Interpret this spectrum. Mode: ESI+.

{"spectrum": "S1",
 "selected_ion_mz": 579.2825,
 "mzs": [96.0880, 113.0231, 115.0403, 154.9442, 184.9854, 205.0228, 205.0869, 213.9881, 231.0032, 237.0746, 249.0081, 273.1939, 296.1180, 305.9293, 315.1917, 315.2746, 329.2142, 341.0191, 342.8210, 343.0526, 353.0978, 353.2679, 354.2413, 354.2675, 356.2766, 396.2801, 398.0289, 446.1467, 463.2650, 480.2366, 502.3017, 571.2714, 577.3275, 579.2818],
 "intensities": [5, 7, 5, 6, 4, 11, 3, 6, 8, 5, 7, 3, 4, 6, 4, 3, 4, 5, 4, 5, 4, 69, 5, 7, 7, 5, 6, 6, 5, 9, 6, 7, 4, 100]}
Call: C25H48NaO11S+; most likely C25H48O11S as [M+Na]+. No structure assigned. This ion alone may not settle the call. (p = 0.75). RT = 426 s

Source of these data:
Organism listed for the study: Citrus sinensis
Acquired on: maXis 4G
Sample: extract: ethanol; material: leaf
Dataset: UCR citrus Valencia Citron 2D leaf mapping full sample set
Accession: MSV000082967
